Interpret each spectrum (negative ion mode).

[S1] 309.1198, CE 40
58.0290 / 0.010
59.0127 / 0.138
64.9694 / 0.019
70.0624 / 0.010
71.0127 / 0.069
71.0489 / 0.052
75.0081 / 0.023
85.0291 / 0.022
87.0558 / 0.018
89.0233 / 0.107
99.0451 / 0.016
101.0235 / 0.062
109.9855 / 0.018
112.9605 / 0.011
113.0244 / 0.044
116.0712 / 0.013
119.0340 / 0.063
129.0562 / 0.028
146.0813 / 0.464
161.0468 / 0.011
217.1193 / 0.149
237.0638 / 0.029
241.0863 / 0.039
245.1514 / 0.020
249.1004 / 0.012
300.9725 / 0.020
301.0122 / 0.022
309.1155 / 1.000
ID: The ion is C12H21O9-. A better scan would help confirm this. The spectrum may be mixed. RT 294 s.

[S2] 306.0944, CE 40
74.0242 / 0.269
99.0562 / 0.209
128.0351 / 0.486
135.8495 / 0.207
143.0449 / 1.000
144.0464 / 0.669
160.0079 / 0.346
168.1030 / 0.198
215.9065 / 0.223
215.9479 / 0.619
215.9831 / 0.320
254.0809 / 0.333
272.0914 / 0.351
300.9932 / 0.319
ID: Unassigned. RT 295 s.

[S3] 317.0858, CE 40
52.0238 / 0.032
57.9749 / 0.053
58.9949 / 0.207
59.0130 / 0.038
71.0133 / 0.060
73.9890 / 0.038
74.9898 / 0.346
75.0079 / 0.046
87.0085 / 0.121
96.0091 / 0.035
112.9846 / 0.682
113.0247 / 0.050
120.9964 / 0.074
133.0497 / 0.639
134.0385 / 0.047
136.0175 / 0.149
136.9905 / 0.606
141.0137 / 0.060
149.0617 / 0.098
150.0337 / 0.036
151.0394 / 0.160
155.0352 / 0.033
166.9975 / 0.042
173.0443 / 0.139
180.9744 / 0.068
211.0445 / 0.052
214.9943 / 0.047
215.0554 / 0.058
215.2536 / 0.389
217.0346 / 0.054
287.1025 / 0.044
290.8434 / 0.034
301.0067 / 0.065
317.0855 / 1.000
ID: No confident match or formula. The spectrum may be mixed. RT 295 s.

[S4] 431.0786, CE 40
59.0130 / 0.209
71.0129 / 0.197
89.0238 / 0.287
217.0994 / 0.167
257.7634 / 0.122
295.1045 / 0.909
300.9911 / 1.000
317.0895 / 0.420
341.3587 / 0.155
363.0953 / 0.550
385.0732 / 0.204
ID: Formula candidates: C16H21N2O8P2- 0.27. RT 295 s.

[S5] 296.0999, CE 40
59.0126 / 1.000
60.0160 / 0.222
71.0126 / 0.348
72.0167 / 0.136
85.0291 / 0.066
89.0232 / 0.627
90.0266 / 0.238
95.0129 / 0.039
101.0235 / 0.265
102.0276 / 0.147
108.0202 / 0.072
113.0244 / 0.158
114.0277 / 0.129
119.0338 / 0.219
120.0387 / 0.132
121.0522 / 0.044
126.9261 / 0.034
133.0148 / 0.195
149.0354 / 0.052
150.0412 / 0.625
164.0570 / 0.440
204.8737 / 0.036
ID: Neutral losses: C5H8O4 to 164.0570, C6H10O4 to 150.0412. The spectrum may be mixed. RT 294 s.

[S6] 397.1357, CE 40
59.0101 / 0.169
59.0129 / 0.305 C2H3O2-
71.0130 / 0.271 C3H3O2-
75.0081 / 0.371 C2H3O3-
83.0132 / 0.155 C4H3O2-
85.0289 / 0.526 C4H5O2-
87.0081 / 0.197 C3H3O3-
99.0087 / 0.147 C4H3O3-
101.0241 / 0.211 C4H5O3-
113.0244 / 0.545 C5H5O3-
147.1191 / 0.127
167.0361 / 0.303
214.2733 / 0.148
300.9875 / 0.547
397.1341 / 1.000 C15H25O12- (precursor)
ID: The ion is C15H25O12-. RT 294 s.

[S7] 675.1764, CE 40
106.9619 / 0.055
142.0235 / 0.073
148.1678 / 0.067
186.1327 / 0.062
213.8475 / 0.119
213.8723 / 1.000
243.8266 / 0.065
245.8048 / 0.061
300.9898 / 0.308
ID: Ion formula probably C26H36NaO19-. This ion alone may not settle the call. Some main peaks are unassigned, so the spectrum may be mixed. RT 295 s.

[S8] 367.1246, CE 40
57.0339 / 0.029 C3H5O-
59.0127 / 0.280 C2H3O2-
71.0134 / 0.084 C3H3O2-
75.0083 / 0.076 C2H3O3-
85.0292 / 0.114 C4H5O2-
87.0084 / 0.029 C3H3O3-
89.0242 / 0.076 C3H5O3-
93.0344 / 0.043 C6H5O-
95.0136 / 0.036 C5H3O2-
99.0088 / 0.048 C4H3O3-
101.0241 / 0.035 C4H5O3-
113.0233 / 0.159 C5H5O3-
117.0548 / 0.242 C5H9O3-
137.0235 / 0.144 C7H5O3-
167.9657 / 0.030
199.0328 / 0.030
209.0604 / 0.031
214.0964 / 0.458
235.0094 / 0.031
235.0365 / 0.105
242.8085 / 0.030
249.0610 / 0.274 C9H13O8-
267.0763 / 0.038
288.3464 / 0.028
300.9842 / 0.107
309.0847 / 0.050
309.1225 / 0.039
349.1185 / 0.039
367.1241 / 1.000 C14H23O11- (precursor)
ID: The ion is C14H23O11-. RT 294 s.

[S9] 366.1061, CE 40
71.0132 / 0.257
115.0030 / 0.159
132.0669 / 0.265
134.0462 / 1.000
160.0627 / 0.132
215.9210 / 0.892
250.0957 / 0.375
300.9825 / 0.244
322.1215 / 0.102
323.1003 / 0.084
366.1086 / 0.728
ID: No annotation. RT 295 s.

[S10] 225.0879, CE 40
59.0131 / 0.044 C2H3O2-
71.0132 / 0.028
82.0287 / 0.111 C4H4NO-
89.0233 / 0.111 C3H5O3-
90.9993 / 0.022
92.9945 / 0.087
95.0137 / 0.021
111.0053 / 0.105
112.9851 / 0.022
120.9904 / 0.026
121.0284 / 0.445 C7H5O2-
123.0076 / 0.203
130.9930 / 0.045
138.0314 / 0.395 C7H6O3-•
140.9978 / 0.067
142.9915 / 0.085
151.0027 / 0.092
153.0195 / 0.027
153.0549 / 1.000 C8H9O3- (C2H4N2O lost)
156.9913 / 0.021
157.0124 / 0.037
157.0511 / 0.023
161.0043 / 0.043
166.0284 / 0.047
179.0578 / 0.037
181.0105 / 0.021
181.0973 / 0.198 C9H13N2O2- (CO2 lost)
184.9881 / 0.023
204.9945 / 0.054
216.0872 / 0.154
225.0883 / 0.261 C10H13N2O4- (precursor)
ID: Ion formula probably C10H13N2O4-. The call may need more than this one scan. The spectrum may be mixed. RT 295 s.
Ranked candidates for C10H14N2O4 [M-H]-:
35% Cyclo(Pro-Glu), O=C(O)CCC1NC(=O)C2CCCN2C1=O
65% other

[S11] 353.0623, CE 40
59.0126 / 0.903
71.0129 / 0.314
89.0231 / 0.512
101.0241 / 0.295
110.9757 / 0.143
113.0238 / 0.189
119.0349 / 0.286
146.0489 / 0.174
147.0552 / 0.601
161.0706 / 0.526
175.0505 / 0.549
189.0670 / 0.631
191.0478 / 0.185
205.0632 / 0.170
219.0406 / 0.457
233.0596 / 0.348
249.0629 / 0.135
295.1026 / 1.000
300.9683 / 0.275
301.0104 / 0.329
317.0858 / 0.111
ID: Not annotated. The spectrum may be mixed. RT 295 s.

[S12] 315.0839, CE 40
108.0209 / 0.280 C6H4O2-•
109.0296 / 0.154 C6H5O2-
111.0188 / 0.700 C4H3N2O2-
111.8493 / 0.047
152.0125 / 0.215
153.0204 / 0.213
159.0549 / 0.047 C9H7N2O-
183.0405 / 1.000 C7H7N2O4-
203.7819 / 0.044
216.8326 / 0.469
247.0250 / 0.074
301.0033 / 0.099
ID: Likely formula C12H16N2O8 ([M-H]-, ion C12H15N2O8-). The spectrum may be mixed. RT 294 s.
Ranked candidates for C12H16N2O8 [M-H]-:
7% O=C(O)CCn1c(=O)ccn(C2OC(CO)C(O)C2O)c1=O (in silico)
7% CCOC(=O)c1cc(=O)[nH]c(=O)n1C1OC(CO)C(O)C1O
4% COC(=O)c1ncn(C2OC(CO)C(O)C2O)c1C(=O)OC
82% other

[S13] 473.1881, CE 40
57.0017 / 0.230
59.0130 / 0.393 C2H3O2-
62.0432 / 0.251
71.0132 / 0.413 C3H3O2-
89.0239 / 0.265 C3H5O3-
99.0305 / 0.266
101.0242 / 0.381 C4H5O3-
241.9290 / 0.234
286.1498 / 0.234
301.0035 / 1.000 C7H9O13-
427.1890 / 0.971
ID: Ion formula probably C18H33O14-. This ion alone may not settle the call. RT 296 s.

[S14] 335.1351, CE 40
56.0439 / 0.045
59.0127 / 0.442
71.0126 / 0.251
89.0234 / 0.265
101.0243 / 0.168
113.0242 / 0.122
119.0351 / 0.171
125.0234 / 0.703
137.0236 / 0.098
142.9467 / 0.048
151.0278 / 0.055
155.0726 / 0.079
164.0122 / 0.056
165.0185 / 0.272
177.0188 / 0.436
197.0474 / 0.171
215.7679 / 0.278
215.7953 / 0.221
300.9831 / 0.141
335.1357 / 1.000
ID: Formula candidates: C15H19N4O5- 0.16. The spectrum may be mixed. RT 295 s.

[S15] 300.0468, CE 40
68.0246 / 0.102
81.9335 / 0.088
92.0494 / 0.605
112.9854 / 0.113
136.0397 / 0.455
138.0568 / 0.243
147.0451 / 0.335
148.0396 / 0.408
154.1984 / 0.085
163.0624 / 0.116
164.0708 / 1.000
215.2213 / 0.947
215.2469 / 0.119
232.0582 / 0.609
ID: Not annotated. The spectrum may be mixed. RT 295 s.

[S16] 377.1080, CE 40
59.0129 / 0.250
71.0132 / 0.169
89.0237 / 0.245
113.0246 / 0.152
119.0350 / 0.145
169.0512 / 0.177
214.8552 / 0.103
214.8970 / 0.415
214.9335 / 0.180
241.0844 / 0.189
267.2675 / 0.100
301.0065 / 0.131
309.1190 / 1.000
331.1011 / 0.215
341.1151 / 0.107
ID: The ion is C15H21O11-. A better scan would help confirm this. The spectrum may be mixed. RT 296 s.

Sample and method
Organism: Triticum aestivum
Mass spectrometer: Thermo Q Exactive HF-X Orbitrap
Material: grain
Method: negative polarity, C18
Strain: Zhengmai 7698
Extract: 80% methanol
Run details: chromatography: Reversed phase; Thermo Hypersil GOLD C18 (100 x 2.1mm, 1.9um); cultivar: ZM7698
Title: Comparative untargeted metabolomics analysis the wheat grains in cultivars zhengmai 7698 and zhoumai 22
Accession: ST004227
